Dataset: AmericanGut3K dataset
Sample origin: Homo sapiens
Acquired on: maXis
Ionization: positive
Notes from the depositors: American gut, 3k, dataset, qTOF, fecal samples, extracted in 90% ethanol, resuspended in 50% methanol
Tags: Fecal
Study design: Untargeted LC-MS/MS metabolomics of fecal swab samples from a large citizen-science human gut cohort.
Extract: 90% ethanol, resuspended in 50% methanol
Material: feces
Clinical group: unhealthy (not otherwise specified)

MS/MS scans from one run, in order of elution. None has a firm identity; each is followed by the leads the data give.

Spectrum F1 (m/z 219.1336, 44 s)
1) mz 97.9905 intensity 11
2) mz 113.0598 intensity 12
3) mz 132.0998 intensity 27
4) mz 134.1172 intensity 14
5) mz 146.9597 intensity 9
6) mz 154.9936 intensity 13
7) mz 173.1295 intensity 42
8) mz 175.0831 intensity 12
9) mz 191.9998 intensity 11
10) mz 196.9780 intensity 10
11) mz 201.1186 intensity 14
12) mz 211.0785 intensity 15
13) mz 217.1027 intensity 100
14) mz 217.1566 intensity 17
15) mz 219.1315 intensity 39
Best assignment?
Likely formula C9H18N2O4 ([M+H]+, ion C9H19N2O4+).

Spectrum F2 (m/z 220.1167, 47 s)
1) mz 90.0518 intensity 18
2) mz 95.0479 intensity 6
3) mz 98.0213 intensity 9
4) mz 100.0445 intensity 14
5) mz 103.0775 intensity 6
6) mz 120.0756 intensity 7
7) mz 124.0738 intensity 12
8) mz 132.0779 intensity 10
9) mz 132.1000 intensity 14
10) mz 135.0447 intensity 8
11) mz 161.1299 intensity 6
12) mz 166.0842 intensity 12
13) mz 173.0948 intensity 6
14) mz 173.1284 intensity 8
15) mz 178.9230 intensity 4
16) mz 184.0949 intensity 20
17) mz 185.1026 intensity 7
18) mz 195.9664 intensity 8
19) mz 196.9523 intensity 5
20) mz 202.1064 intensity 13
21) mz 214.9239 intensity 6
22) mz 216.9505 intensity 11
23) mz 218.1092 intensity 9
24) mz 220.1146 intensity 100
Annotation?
Neutral losses: H2O to 202.1064, 2 H2O to 184.0949, 3 H2O to 166.0842.

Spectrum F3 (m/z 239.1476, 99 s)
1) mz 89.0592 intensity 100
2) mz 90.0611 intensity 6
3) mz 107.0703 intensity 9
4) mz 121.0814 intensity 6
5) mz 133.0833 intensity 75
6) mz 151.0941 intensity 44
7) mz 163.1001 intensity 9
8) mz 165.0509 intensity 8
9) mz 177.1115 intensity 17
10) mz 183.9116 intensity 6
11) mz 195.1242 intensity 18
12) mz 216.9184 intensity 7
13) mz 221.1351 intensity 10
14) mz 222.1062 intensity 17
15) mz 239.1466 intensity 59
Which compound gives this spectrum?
The ion is C10H23O6+. This scan alone may not settle the call.

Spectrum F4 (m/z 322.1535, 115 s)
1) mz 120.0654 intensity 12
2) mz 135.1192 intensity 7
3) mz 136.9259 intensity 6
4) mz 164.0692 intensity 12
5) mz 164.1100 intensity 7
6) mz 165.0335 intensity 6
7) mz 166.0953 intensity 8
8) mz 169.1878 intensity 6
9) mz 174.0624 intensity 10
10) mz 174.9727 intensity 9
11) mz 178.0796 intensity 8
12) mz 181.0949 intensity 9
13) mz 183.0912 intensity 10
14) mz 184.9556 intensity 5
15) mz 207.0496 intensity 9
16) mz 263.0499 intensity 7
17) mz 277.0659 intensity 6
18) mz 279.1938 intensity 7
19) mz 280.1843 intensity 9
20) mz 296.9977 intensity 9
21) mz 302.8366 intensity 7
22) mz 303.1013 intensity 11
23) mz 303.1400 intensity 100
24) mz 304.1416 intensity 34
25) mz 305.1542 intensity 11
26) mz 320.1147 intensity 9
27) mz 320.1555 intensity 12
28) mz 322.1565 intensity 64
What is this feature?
Ion formula probably C19H20N3O2+. This scan alone may not settle the call.

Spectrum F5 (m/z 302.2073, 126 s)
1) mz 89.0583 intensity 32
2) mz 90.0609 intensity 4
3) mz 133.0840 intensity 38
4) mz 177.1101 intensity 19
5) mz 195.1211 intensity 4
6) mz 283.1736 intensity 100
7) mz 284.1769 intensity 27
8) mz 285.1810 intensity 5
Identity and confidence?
Probably not a sample metabolite as such: magnesium adduct ion, MgC16H31O2Na+.

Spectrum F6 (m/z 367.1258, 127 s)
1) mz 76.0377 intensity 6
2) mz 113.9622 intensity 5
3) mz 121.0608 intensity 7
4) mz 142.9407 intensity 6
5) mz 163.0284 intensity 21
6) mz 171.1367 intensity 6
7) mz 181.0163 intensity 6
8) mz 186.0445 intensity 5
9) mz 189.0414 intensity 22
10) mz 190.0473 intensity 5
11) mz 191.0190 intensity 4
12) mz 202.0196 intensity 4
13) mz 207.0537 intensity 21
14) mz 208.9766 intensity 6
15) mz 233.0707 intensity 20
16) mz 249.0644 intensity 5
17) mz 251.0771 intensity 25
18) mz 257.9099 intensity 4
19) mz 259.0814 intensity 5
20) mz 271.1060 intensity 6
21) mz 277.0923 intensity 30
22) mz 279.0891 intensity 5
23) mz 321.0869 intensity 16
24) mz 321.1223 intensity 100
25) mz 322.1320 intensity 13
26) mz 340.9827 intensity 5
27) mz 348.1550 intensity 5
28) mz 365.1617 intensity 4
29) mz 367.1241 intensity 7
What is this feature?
Formula candidates: C18H20N2NaO5+, score 0.09.

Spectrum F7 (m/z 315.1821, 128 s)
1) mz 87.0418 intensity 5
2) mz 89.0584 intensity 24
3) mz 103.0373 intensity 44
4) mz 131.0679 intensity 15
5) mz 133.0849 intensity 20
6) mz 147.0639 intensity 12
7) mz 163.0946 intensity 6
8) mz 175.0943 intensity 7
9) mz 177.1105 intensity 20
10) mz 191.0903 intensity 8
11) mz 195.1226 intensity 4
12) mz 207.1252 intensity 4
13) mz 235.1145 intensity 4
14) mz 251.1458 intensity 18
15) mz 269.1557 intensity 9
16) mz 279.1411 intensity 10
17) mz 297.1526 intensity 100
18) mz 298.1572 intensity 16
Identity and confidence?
Probably not a sample metabolite as such: magnesium adduct ion, MgC15H31O3S+.

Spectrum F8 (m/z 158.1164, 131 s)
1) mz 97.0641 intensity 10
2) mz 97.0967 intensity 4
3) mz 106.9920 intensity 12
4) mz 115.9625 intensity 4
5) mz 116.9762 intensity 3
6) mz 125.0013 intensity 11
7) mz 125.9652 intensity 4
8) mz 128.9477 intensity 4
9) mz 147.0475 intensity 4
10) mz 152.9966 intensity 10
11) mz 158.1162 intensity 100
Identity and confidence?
Ion formula probably C8H16NO2+. This scan alone may not settle the call.
